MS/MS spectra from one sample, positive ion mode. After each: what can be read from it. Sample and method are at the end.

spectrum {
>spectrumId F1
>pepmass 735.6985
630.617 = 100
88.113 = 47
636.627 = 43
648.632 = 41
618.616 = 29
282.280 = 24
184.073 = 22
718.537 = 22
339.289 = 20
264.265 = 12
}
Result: Ranked ion formulas (unconfirmed): C46H91N2O4+, score 0.73. If right, neutral C46H90N2O4, [M+H]+. If C46H91N2O4+: fragment formulas: 648.632 C42H82NO3+, 636.627 C41H82NO3+, 630.617 C42H80NO2+, 618.616 C41H80NO2+, 339.289 C21H39O3+, 282.280 C18H36NO+, 88.113 C5H14N+. It comes off at 8.5 min.

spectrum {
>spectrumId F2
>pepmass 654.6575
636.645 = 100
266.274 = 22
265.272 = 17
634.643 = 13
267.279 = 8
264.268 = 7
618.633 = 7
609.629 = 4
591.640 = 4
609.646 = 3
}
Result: Ranked ion formulas (unconfirmed): C45H84NO+, score 0.33. Precursor loses H2O to 636.645. It comes off at 8.9 min.

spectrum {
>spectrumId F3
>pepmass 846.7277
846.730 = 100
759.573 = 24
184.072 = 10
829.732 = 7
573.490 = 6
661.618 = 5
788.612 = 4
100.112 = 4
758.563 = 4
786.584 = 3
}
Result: By mass alone: 100.112 C6H14N+. It comes off at 9.2 min.

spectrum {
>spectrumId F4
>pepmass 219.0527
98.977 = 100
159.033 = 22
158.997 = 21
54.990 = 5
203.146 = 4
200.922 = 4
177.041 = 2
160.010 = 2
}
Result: Reads as metal adduct ion. It comes off at 9.5 min.

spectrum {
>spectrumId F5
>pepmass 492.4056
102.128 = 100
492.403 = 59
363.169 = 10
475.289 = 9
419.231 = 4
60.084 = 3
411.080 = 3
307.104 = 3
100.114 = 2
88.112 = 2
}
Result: Ranked ion formulas (unconfirmed): C30H54NO4+, score 0.42. By mass alone: 102.128 C6H16N+. It comes off at 9.8 min.

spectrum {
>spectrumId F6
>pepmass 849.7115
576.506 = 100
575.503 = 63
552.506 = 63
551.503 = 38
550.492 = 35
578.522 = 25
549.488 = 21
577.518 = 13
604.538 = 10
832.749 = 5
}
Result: Tentative composition C52H97O8+. It comes off at 10.3 min.

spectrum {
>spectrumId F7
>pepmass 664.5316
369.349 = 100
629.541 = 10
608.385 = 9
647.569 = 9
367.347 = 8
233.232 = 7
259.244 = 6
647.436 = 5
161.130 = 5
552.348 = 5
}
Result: Tentative composition C36H75NO7P+. The call may need more than this one scan. It comes off at 10.7 min.

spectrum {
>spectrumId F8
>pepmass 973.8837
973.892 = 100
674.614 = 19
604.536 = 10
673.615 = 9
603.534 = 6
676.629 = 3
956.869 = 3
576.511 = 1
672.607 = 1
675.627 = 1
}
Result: Tentative composition C61H117N2O6+. Another ion of the same compound would help confirm this. It comes off at 11.1 min.
Assigned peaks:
- 673.615 = C44H81O4+
- 956.869 = C61H114NO6+ (NH3 lost)
- 973.892 = C61H117N2O6+ (precursor)

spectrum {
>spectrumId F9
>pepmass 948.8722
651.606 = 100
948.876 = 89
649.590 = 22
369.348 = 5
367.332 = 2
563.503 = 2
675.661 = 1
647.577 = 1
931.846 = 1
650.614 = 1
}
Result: C63H114NO4+; most likely C63H110O4 as [M+NH4]+. No structure assigned. It comes off at 11.7 min.
Structure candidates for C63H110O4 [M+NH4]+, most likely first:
- CCCCCC=CCC=CCCCCCCCC(=O)OC(CCCCCC)CCCCCCCCCCC(=O)OC1CCC2(C)C(=CCC3C2CCC2(C)C(C(C)CCCC(C)C)CCC32)C1 (in silico): 0.19
- none of these: 0.81
Assigned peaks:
- 649.590 = C45H77O2+
- 651.606 = C45H79O2+
- 948.876 = C63H114NO4+ (precursor)

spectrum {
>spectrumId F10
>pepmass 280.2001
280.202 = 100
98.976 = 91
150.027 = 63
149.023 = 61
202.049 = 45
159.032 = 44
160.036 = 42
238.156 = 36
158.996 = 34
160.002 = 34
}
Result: No confident match or formula. It comes off at 13.3 min.

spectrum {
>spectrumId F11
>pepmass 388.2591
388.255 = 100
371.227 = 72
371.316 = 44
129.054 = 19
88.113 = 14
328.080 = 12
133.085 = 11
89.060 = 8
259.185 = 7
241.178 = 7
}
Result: By mass alone: 89.060 C4H9O2+, 88.113 C5H14N+. It comes off at 13.4 min.

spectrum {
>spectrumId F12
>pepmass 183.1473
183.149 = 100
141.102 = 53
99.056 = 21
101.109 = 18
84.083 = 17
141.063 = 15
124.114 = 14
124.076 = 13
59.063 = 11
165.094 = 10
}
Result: Unknown. It comes off at 14.3 min.

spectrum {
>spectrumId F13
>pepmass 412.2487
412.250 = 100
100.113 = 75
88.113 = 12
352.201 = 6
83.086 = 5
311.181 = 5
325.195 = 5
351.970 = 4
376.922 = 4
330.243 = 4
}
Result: Ranked ion formulas (unconfirmed): C25H34NO4+, score 0.57. If right, neutral C25H33NO4, [M+H]+. If C25H34NO4+: main product ions: 330.243 C21H32NO2+, 311.181 C24H23+, 100.113 C6H14N+, 88.113 C5H14N+, 83.086 C6H11+. It comes off at 15.5 min.

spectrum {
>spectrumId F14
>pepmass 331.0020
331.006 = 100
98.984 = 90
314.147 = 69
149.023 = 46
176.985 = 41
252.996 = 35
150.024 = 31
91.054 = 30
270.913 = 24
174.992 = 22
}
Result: By mass alone: 91.054 C7H7+. Often a marker: 91.054 (benzyl or tropylium); isomers are possible. It comes off at 18.4 min.

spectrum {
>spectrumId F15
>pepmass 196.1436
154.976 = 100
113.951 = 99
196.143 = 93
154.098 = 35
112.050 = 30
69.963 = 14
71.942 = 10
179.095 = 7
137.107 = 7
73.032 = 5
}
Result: Precursor loses C3H6 to 154.098. By mass alone: 137.107 C8H13N2+, 112.050 C4H6N3O+. It comes off at 19.5 min.

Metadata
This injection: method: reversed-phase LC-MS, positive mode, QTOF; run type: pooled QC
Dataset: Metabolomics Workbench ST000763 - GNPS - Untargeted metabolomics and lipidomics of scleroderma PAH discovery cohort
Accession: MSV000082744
